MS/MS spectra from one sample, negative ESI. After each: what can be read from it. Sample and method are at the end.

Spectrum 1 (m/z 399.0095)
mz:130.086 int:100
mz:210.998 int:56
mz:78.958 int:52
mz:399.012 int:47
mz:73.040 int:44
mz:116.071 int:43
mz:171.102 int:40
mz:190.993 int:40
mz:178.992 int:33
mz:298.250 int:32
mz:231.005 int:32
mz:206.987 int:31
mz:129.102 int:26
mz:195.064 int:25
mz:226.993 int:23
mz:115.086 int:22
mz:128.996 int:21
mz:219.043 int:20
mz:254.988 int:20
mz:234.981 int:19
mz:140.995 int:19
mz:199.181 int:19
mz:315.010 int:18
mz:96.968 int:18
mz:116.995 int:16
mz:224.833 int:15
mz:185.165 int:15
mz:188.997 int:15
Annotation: Formula candidates: C9H13N4O10P2- (95% of fragment height). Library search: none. The spectrum may be mixed. tR 5.7 min. CE 40.

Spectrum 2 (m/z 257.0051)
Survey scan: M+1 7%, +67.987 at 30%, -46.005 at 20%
mz:257.007 int:100 C6H4F7O3- precursor
mz:102.999 int:95 C4HF2O-
mz:152.996 int:32
mz:143.012 int:31 C4H3F4O-
mz:173.002 int:26 C5H2F5O-
mz:116.927 int:25
mz:217.935 int:24
mz:216.991 int:22
mz:225.007 int:21
mz:123.005 int:21 C4H2F3O-
mz:193.010 int:19 C5H3F6O-
mz:188.997 int:19 C5H2F5O2-
mz:236.997 int:18 C6H3F6O3-
mz:104.994 int:16 C4F3-
mz:125.001 int:15
mz:132.989 int:14 C5F3O-
mz:140.995 int:11
mz:208.979 int:11
mz:168.991 int:8
mz:142.992 int:8 C4F5-
mz:92.995 int:7 C3F3-
mz:170.987 int:7
mz:68.995 int:6 CF3-
mz:197.004 int:6 C4H3F6O2-
mz:229.040 int:6
mz:161.002 int:6 C4H2F5O-
mz:209.004 int:6 C5H3F6O2-
mz:75.004 int:6 C3HF2-
Annotation: Best ion formula, uncertain: C6H4F7O3-. A better scan would help confirm this. Confidence 0.82. tR 5.7 min. CE 40.

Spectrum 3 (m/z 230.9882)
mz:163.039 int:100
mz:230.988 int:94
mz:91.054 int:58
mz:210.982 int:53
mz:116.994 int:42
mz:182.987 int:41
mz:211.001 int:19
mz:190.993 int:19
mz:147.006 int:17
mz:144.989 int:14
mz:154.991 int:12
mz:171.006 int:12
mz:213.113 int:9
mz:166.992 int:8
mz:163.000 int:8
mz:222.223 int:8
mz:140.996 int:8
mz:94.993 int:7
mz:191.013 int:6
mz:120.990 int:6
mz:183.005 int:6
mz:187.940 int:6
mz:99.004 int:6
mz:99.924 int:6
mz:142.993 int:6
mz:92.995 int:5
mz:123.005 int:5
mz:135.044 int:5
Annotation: Likely formula C7H2F6O2 ([M-H]-, ion C7HF6O2-). The spectrum may be mixed. tR 5.7 min. CE 40.

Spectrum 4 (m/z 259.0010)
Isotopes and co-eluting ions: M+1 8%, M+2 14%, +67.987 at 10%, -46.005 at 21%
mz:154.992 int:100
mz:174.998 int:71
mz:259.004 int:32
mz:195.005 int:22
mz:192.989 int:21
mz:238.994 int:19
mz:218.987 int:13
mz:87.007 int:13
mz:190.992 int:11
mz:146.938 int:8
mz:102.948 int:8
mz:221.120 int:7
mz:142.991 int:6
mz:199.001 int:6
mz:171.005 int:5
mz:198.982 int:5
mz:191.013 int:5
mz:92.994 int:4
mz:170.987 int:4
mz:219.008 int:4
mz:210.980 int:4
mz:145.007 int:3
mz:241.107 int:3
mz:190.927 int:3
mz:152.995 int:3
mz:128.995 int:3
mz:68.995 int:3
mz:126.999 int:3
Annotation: Losses from the precursor: HF to 238.994. No formula scored well. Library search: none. tR 5.7 min. CE 40.

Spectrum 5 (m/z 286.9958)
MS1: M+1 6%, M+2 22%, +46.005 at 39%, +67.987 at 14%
mz:182.987 int:100 C6F5O-
mz:116.994 int:84 C5F3-
mz:202.993 int:66
mz:154.992 int:47
mz:286.995 int:26 C9H4F5O5- precursor
mz:222.999 int:25
mz:255.052 int:23
mz:226.993 int:17
mz:266.989 int:16 C9H3F4O5-
mz:178.992 int:13 C7F5-
mz:247.004 int:12
mz:206.987 int:11 C8F5O-
mz:218.987 int:11
mz:199.001 int:10
mz:108.990 int:9 C3F3O-
mz:152.996 int:9
mz:174.998 int:9
mz:212.046 int:8
mz:92.995 int:8 C3F3-
mz:190.992 int:8 C8F5-
mz:140.995 int:8
mz:163.017 int:7
mz:132.990 int:6 C5F3O-
mz:143.011 int:5 C7H2F3-
mz:116.928 int:5
mz:238.993 int:5
mz:137.001 int:5
mz:170.987 int:5 C5F5O-
Annotation: Best ion formula, uncertain: C9H4F5O5-. Another ion of the same compound would help confirm this. Confidence 0.57. tR 5.7 min. CE 40.

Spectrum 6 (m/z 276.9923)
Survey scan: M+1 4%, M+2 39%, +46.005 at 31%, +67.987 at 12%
mz:192.989 int:100
mz:212.996 int:73
mz:276.992 int:53 C11H5F4O2S- precursor
mz:216.991 int:28
mz:188.996 int:27
mz:256.986 int:27 C11H4F3O2S-
mz:237.001 int:18
mz:140.995 int:15
mz:164.995 int:14
mz:168.990 int:14
mz:228.989 int:13
mz:209.003 int:12
mz:257.009 int:12
mz:128.995 int:11
mz:169.007 int:11
mz:116.995 int:10 C5F3-
mz:144.989 int:9
mz:161.001 int:9 C7HF4-
mz:94.993 int:9
mz:190.993 int:9
mz:196.984 int:9
mz:146.988 int:8
mz:92.995 int:8 C3F3-
mz:120.990 int:8 C4F3O-
mz:149.001 int:7
mz:142.992 int:7
mz:153.015 int:7 C8H3F2O-
mz:152.995 int:6
Annotation: Best ion formula, uncertain: C11H5F4O2S-. Confidence 0.63. tR 5.7 min. CE 40.

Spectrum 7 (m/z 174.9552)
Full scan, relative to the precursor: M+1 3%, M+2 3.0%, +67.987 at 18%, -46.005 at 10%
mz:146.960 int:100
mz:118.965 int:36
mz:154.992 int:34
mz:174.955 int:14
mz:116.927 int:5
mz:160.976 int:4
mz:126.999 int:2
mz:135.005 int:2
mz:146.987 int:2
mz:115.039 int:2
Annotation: Likely inorganic or metal-containing ion. Confidence 0.80. tR 5.7 min. CE 40.

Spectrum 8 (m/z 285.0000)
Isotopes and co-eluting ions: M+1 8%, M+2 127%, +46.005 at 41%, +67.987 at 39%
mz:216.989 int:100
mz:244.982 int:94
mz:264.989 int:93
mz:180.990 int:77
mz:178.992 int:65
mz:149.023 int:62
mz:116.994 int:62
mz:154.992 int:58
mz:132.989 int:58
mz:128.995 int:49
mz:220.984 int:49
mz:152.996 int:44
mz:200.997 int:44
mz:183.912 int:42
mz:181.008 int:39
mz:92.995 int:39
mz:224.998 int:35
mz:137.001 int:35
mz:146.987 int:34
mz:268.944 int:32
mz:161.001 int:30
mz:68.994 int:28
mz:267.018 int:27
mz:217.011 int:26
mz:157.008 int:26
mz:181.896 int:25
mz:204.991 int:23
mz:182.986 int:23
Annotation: Losses from the precursor: CH2O2 + H2O to 220.984. No formula scored well. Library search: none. tR 5.7 min. CE 40.

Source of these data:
Species: Edwardsiella tarda
Mass spectrometer: Agilent 6470A
Sample: material: Bacterial cells; strain: ATCC 15947; time: 5 h; treatment: exogenous L-arginine; medium: M9 minimal medium; chromatography: Normal phase; Agilent ZORBAX Eclipse Plus C18 (100 x 2.1 mm, 3.5 µm)
Dataset: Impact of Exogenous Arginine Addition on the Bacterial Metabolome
